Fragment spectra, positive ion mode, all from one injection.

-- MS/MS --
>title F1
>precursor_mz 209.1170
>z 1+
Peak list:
55.0550 , 11 C4H7+ | 67.0549 , 28 C5H7+ | 71.0861 , 12 C5H11+ | 79.0548 , 24 C6H7+ | 81.0342 , 15 C5H5O+ | 81.0707 , 32 C6H9+ | 83.0497 , 18 C5H7O+ | 91.0550 , 16 C7H7+ | 93.0705 , 34 C7H9+ | 95.0496 , 27 C6H7O+
95.0861 , 17 C7H11+ | 105.0704 , 15 C8H9+ | 107.0496 , 20 C7H7O+ | 107.0857 , 18 C8H11+ | 109.0653 , 17 C7H9O+ | 109.1014 , 12 C8H13+ | 117.0703 , 12 C9H9+ (loss of C3H8O3) | 117.9599 , 100 | 118.9678 , 20 | 119.0859 , 11 C9H11+ (loss of C3H6O3)
121.0650 , 14 C8H9O+ (loss of C4H8O2) | 121.1015 , 14 C9H13+ (loss of C3H4O3) | 123.0809 , 10 C8H11O+ (loss of C4H6O2) | 127.0126 , 79 | 135.0807 , 44 C9H11O+ (loss of C3H6O2) | 135.9705 , 21 | 140.9921 , 19 | 149.0961 , 16 C10H13O+ (loss of C2H4O2) | 158.9864 , 13 | 163.1120 , 23 C11H15O+ (loss of CH2O2)
165.0281 , 12 | 167.1068 , 42 C10H15O2+ (loss of C2H2O) | 181.0596 , 28 | 185.9972 , 11 | 191.1069 , 16 C12H15O2+ (loss of H2O) | 209.1176 , 88 C12H17O3+ precursor
Interpretation: Composition C12H17O3+; not identified further. Possibly formed in the source. tR 2.5 min.

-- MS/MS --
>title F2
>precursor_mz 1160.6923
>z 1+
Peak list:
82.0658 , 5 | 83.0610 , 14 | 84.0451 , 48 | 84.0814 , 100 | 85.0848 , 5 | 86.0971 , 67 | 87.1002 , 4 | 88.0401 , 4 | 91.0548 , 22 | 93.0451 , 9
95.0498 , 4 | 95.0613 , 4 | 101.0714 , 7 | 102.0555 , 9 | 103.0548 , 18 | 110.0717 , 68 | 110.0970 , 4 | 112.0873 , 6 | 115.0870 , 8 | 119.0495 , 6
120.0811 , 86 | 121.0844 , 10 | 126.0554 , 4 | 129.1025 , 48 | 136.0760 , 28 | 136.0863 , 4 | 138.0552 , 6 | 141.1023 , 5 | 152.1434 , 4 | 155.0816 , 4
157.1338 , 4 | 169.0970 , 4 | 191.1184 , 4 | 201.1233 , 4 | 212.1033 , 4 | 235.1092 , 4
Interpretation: Small ions: 120.0811 C8H10N+, 115.0870 C5H11N2O+, 112.0873 C5H10N3+, 110.0717 C5H8N3+, 103.0548 C8H7+, 102.0555 C4H8NO2+, 101.0714 C4H9N2O+, 93.0451 C5H5N2+, 91.0548 C7H7+, 86.0971 C5H12N+, 84.0814 C5H10N+, 84.0451 C4H6NO+, 83.0610 C4H7N2+. Possible markers: 120.0811 (phenylalanine immonium), 110.0717 (histidine immonium), 91.0548 (benzyl or tropylium). tR 6.0 min.

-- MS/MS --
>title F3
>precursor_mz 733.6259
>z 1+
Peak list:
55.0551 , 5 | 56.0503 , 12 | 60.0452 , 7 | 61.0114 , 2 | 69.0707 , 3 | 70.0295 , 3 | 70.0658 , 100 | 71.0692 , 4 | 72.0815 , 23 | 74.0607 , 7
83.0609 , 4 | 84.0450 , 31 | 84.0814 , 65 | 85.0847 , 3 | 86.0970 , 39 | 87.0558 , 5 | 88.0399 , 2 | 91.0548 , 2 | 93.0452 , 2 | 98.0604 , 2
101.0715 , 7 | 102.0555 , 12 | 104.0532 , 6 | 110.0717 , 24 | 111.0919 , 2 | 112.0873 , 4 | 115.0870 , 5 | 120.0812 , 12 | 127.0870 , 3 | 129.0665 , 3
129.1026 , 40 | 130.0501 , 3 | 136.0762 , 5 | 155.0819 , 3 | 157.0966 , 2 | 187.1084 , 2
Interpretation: Small ions: 120.0812 C8H10N+, 115.0870 C5H11N2O+, 110.0717 C5H8N3+, 102.0555 C4H8NO2+, 101.0715 C4H9N2O+, 86.0970 C5H12N+, 84.0814 C5H10N+, 84.0450 C4H6NO+, 74.0607 C3H8NO+, 72.0815 C4H10N+, 70.0658 C4H8N+, 60.0452 C2H6NO+, 56.0503 C3H6N+. Possible markers: 110.0717 (histidine immonium), 86.0970 (leucine or isoleucine immonium), 84.0814 (lysine or pipecolate immonium). tR 2.3 min.

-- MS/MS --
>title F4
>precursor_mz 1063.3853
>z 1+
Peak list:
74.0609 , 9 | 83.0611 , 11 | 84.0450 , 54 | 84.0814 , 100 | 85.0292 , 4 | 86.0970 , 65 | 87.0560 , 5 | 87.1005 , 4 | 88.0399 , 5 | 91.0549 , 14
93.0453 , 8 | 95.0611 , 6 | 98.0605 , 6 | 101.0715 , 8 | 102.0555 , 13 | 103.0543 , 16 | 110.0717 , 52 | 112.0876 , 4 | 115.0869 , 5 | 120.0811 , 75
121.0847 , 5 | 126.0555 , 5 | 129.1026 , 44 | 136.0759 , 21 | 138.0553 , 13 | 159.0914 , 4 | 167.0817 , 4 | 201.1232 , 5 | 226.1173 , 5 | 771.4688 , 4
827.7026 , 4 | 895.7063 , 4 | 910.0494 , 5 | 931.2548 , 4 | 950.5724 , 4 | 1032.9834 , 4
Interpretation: Small ions: 120.0811 C8H10N+, 115.0869 C5H11N2O+, 110.0717 C5H8N3+, 103.0543 C8H7+, 102.0555 C4H8NO2+, 101.0715 C4H9N2O+, 98.0605 C5H8NO+, 95.0611 C5H7N2+, 93.0453 C5H5N2+, 91.0549 C7H7+, 87.0560 C3H7N2O+, 86.0970 C5H12N+, 84.0814 C5H10N+, 84.0450 C4H6NO+, 83.0611 C4H7N2+, 74.0609 C3H8NO+. Possible markers: 120.0811 (phenylalanine immonium), 110.0717 (histidine immonium), 86.0970 (leucine or isoleucine immonium). tR 6.0 min.

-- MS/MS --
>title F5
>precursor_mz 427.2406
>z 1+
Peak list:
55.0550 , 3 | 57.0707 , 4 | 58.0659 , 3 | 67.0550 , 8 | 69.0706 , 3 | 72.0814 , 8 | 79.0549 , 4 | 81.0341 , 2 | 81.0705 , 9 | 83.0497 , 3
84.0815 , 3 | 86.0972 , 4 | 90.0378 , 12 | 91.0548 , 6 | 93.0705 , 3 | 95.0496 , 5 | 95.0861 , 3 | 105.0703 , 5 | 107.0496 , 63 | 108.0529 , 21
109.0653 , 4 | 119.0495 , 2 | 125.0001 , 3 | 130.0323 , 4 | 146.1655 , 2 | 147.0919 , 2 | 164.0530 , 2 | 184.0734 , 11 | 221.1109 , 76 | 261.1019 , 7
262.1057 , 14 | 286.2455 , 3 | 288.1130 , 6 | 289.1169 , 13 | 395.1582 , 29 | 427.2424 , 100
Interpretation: Small ions: 109.0653 C7H9O+, 107.0496 C7H7O+, 105.0703 C8H9+, 95.0496 C6H7O+, 91.0548 C7H7+, 86.0972 C5H12N+, 81.0705 C6H9+, 79.0549 C6H7+, 72.0814 C4H10N+, 67.0550 C5H7+. tR 2.8 min.

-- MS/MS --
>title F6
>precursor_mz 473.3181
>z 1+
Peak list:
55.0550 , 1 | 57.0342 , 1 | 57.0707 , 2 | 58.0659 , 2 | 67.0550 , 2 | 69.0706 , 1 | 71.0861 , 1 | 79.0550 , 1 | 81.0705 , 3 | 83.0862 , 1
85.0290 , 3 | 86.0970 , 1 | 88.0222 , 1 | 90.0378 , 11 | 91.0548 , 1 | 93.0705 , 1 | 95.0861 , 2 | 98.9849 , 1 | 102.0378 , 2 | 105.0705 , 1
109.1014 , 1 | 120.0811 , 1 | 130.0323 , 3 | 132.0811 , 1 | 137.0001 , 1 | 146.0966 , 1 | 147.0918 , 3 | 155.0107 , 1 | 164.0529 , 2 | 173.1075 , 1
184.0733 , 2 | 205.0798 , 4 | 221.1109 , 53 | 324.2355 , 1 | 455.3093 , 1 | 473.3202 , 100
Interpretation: Candidate ion formulas, none certain: C28H45N2O2S+ (score 0.66, explains 89%). Top candidate: [M+H]+ of C28H44N2O2S. If C28H45N2O2S+: peaks explained: 221.1109 C12H17N2S+, 205.0798 C11H13N2S+, 147.0918 C9H11N2+, 130.0323 C5H8NOS+, 95.0861 C7H11+, 90.0378 C3H8NS+, 85.0290 C4H5O2+, 81.0705 C6H9+, 67.0550 C5H7+. tR 3.1 min.

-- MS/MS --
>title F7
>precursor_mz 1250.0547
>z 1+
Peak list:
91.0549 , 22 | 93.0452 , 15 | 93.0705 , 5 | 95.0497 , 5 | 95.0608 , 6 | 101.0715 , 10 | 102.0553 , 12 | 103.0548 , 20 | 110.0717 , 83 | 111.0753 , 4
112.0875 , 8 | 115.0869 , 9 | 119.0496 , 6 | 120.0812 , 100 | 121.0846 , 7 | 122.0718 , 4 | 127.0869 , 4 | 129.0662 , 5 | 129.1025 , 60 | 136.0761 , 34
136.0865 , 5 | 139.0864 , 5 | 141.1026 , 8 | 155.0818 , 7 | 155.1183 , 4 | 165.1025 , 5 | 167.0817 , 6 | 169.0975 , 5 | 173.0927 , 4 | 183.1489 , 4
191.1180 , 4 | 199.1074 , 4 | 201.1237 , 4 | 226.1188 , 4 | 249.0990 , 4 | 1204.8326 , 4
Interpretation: Small ions: 120.0812 C8H10N+, 115.0869 C5H11N2O+, 110.0717 C5H8N3+, 103.0548 C8H7+, 102.0553 C4H8NO2+, 101.0715 C4H9N2O+, 95.0608 C5H7N2+, 93.0705 C7H9+, 93.0452 C5H5N2+, 91.0549 C7H7+. Possible markers: 120.0812 (phenylalanine immonium), 110.0717 (histidine immonium), 91.0549 (benzyl or tropylium). tR 6.0 min.

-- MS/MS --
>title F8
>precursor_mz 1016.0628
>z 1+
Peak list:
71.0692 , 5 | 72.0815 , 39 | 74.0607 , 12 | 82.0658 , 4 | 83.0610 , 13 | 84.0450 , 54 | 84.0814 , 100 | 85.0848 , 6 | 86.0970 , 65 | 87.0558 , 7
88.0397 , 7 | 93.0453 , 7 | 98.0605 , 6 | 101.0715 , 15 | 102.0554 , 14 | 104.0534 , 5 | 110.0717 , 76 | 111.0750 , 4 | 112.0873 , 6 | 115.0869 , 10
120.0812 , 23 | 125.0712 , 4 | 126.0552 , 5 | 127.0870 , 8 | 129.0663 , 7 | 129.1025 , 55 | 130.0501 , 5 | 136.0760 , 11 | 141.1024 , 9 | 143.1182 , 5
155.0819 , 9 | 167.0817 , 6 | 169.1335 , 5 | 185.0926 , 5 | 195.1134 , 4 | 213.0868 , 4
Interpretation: Small ions: 130.0501 C5H8NO3+, 129.0663 C5H9N2O2+, 120.0812 C8H10N+, 115.0869 C5H11N2O+, 112.0873 C5H10N3+, 110.0717 C5H8N3+, 102.0554 C4H8NO2+, 101.0715 C4H9N2O+, 98.0605 C5H8NO+, 93.0453 C5H5N2+, 88.0397 C3H6NO2+, 87.0558 C3H7N2O+, 86.0970 C5H12N+, 84.0814 C5H10N+, 84.0450 C4H6NO+, 83.0610 C4H7N2+, 74.0607 C3H8NO+, 72.0815 C4H10N+. Possible markers: 120.0812 (phenylalanine immonium), 110.0717 (histidine immonium), 86.0970 (leucine or isoleucine immonium). tR 2.3 min.

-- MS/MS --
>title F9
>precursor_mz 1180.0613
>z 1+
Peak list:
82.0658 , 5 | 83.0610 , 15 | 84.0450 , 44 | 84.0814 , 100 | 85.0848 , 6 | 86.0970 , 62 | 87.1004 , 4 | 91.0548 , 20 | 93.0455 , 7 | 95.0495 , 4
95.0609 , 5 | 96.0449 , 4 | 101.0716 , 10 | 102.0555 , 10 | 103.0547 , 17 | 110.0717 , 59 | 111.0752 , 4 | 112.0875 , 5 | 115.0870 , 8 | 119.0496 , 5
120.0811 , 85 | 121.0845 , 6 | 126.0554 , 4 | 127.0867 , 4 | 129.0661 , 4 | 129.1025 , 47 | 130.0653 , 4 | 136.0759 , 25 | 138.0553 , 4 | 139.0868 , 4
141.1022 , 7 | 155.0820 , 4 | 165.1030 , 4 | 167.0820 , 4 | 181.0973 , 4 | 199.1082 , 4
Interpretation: Small ions: 120.0811 C8H10N+, 115.0870 C5H11N2O+, 110.0717 C5H8N3+, 103.0547 C8H7+, 102.0555 C4H8NO2+, 101.0716 C4H9N2O+, 93.0455 C5H5N2+, 91.0548 C7H7+, 86.0970 C5H12N+, 84.0814 C5H10N+, 84.0450 C4H6NO+, 83.0610 C4H7N2+. Possible markers: 120.0811 (phenylalanine immonium), 110.0717 (histidine immonium), 91.0548 (benzyl or tropylium). tR 6.0 min.

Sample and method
Organism or sample type: Mus musculus
Instrument: Q Exactive Plus
Preparation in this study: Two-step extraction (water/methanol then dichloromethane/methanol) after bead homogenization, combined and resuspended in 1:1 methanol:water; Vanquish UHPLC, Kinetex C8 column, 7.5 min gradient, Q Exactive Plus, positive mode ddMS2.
This injection: treatment: influenza A virus infection; latitude and longitude as deposited: 35.19 N, 97.44 W; method: C8 reverse phase, positive polarity, ddMS2, Q Exactive Plus; extract: methanol-water then dichloromethane-methanol; material: lung tissue; health: influenza
Project: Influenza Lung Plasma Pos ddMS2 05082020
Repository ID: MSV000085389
